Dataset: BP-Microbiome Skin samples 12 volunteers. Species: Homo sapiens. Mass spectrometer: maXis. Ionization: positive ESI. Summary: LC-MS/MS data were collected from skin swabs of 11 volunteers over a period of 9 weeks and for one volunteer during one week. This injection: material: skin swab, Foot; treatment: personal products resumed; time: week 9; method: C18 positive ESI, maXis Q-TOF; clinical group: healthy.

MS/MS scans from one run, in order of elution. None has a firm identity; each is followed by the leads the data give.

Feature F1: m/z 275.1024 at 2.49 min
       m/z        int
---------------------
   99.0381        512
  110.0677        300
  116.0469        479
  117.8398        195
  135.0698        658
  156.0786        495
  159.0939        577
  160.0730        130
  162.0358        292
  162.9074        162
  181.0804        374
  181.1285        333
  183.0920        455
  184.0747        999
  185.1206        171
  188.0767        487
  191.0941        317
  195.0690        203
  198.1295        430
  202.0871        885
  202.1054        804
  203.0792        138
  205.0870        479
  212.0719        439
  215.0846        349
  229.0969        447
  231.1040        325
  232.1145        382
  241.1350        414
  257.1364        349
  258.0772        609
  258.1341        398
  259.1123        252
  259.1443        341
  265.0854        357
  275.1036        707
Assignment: Precursor loses NH3 to 258.0772, CH2O2 to 229.0969.

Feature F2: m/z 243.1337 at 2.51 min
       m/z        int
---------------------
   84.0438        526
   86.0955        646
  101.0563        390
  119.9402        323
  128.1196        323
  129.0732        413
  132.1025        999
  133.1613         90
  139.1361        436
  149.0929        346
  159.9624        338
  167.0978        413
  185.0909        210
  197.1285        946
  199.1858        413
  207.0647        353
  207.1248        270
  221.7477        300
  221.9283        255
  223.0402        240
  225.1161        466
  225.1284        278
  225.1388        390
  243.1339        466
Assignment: Best ion formula, uncertain: C11H19N2O4+.

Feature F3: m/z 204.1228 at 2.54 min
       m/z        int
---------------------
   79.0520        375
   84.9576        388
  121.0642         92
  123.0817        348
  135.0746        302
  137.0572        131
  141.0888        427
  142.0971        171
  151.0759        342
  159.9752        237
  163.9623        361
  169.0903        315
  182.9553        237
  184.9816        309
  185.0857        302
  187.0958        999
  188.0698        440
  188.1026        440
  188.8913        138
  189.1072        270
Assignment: Best ion formula, uncertain: C9H18NO4+. Some main peaks are unassigned, so the spectrum may be mixed.

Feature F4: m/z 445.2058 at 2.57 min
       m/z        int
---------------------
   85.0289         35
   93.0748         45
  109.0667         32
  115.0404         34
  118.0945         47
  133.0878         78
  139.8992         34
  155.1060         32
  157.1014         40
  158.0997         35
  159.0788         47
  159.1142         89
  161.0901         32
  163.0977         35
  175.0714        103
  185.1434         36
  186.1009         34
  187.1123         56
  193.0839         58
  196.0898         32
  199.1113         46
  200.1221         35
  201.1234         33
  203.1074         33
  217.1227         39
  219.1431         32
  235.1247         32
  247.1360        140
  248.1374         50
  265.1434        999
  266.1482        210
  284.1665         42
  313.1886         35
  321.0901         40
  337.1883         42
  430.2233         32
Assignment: Likely formula C21H32O10 ([M+H]+, ion C21H33O10+). A better scan would help confirm this.
Peak formulas, by exact mass: 337.1883 C15H29O8+; 265.1434 C15H21O4+; 199.1113 C14H15O+; 193.0839 C11H13O3+; 187.1123 C13H15O+; 159.0788 C11H11O+; 157.1014 C12H13+
Possible structures for C21H32O10 [M+H]+ (probability): dihydrophaseic acid 4-O-glucoside, CC(C=CC1(O)C2(C)COC1(C)CC(OC1OC(CO)C(O)C(O)C1O)C2)=CC(=O)O: 38%; other: 62%

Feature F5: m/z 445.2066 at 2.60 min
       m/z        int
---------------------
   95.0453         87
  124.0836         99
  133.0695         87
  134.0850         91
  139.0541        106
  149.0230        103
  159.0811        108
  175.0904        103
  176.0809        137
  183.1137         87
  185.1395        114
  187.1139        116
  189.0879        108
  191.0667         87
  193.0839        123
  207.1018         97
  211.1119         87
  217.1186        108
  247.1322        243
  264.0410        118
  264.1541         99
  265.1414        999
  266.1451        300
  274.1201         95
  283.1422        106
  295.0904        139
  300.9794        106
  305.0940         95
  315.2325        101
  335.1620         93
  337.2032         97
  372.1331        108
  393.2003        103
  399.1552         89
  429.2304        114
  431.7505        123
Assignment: Composition C21H33O10+; not identified further. A better scan would help confirm this. Some main peaks are unassigned, so the spectrum may be mixed.

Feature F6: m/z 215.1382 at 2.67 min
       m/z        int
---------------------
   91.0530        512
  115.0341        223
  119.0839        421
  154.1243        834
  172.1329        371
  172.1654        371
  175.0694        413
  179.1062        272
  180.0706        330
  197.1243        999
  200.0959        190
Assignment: Best ion formula, uncertain: C10H19N2O3+.

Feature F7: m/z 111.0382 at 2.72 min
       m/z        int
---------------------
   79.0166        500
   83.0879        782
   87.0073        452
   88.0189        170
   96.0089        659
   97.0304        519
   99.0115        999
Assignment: No confident match or formula.

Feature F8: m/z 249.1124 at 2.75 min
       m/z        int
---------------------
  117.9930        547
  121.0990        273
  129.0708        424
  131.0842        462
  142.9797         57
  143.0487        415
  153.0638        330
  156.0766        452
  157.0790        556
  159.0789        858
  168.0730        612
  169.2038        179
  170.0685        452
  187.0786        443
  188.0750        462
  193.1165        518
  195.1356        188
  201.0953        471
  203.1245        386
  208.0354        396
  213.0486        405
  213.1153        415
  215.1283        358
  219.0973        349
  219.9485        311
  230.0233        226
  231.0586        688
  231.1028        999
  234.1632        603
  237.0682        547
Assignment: Precursor loses H2O to 231.1028. By mass alone: 129.0708 C10H9+.

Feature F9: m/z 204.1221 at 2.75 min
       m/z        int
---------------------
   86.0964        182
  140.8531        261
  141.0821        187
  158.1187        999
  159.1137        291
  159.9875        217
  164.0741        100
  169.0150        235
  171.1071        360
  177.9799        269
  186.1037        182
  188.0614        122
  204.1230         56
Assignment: Best ion formula, uncertain: C9H18NO4+. Some main peaks are unassigned, so the spectrum may be mixed.

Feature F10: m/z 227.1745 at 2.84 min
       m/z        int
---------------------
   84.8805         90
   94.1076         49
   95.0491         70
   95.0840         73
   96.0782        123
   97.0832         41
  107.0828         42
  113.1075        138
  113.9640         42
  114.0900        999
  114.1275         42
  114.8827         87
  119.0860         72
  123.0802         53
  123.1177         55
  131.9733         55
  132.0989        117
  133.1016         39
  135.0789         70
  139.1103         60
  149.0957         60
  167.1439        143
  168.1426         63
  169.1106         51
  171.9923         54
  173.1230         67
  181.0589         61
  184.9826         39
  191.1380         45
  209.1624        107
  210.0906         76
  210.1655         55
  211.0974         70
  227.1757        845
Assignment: Best ion formula, uncertain: C12H23N2O2+. The call may need more than this one scan.
Peak formulas, by exact mass: 227.1757 C12H23N2O2+ (precursor); 167.1439 C11H19O+ (CH4N2O lost); 149.0957 C10H13O+ (C2H10N2O lost); 139.1103 C9H15O+ (C3H8N2O lost); 135.0789 C9H11O+ (C3H12N2O lost); 123.1177 C9H15+; 123.0802 C8H11O+; 119.0860 C9H11+; 114.1275 C7H16N+; 114.0900 C6H12NO+; 113.1075 C6H13N2+; 107.0828 C3H11N2O2+; 95.0840 C7H11+; 95.0491 C6H7O+

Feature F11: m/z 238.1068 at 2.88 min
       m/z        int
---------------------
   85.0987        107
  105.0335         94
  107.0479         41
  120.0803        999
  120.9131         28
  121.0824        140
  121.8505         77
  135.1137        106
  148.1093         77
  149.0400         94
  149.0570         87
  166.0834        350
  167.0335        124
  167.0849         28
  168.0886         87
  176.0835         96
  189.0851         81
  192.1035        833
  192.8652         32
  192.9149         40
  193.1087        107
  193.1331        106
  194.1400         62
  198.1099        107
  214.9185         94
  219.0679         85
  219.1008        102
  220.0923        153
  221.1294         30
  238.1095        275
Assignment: Composition C12H16NO4+; not identified further. A better scan would help confirm this.

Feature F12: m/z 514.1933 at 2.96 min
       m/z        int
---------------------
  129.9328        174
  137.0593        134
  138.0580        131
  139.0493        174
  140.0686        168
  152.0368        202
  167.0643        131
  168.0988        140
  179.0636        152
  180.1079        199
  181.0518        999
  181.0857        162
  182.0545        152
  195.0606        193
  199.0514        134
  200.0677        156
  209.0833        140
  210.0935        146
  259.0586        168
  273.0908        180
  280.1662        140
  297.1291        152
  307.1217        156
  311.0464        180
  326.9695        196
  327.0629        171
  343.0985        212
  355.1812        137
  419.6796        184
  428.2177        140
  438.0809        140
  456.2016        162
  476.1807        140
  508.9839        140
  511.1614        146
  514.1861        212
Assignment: Best ion formula, uncertain: C23H32NO12+. A better scan would help confirm this.

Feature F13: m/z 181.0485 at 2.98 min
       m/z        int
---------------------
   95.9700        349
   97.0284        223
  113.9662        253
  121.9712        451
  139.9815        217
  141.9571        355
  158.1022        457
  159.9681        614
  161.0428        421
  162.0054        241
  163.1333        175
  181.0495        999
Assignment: Best ion formula, uncertain: C9H9O4+. A better scan would help confirm this. Some main peaks are unassigned, so the spectrum may be mixed.

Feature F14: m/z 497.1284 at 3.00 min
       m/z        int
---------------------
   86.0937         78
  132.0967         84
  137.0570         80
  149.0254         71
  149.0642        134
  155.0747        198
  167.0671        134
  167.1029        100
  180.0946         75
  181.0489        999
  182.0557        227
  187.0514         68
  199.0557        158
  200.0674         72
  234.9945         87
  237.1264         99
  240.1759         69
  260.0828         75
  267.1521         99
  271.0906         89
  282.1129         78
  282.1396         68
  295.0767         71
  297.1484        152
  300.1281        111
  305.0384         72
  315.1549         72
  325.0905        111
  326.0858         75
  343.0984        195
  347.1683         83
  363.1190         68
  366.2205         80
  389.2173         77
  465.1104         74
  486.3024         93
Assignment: Best ion formula, uncertain: C22H25O13+. A better scan would help confirm this.
Peak formulas, by exact mass: 325.0905 C15H17O8+; 297.1484 C19H21O3+; 237.1264 C17H17O+; 234.9945 C3H7O12+; 181.0489 C9H9O4+
Possible structures for C22H24O13 [M+H]+ (probability): COc1cc(C(=O)OCC2OC(Oc3ccc(O)c(C(=O)O)c3)C(O)C(O)C2O)cc(OC)c1O: 9%; COc1cc(C(=O)OCC2OC(Oc3cc(C(=O)O)ccc3O)C(O)C(O)C2O)cc(OC)c1O: 5%; other: 86%

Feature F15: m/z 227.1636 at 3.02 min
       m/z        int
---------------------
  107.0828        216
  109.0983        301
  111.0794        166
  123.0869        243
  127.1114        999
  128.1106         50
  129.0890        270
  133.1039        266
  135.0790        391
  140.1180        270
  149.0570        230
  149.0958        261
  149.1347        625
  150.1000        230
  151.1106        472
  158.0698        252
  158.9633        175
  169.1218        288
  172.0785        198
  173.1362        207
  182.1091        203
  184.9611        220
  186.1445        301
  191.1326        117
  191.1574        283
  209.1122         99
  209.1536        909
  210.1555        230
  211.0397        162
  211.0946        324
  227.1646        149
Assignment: Best ion formula, uncertain: C13H23O3+. Some main peaks are unassigned, so the spectrum may be mixed.

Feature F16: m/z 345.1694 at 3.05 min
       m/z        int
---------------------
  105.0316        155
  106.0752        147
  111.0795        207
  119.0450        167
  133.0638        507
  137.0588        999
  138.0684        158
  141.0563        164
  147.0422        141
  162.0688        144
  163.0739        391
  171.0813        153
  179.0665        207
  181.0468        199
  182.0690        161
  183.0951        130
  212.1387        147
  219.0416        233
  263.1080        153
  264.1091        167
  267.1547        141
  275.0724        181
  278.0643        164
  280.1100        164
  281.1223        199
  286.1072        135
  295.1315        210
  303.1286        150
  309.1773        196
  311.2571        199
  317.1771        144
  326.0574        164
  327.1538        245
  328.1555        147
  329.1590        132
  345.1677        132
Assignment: Composition C20H25O5+; not identified further. Some main peaks are unassigned, so the spectrum may be mixed.
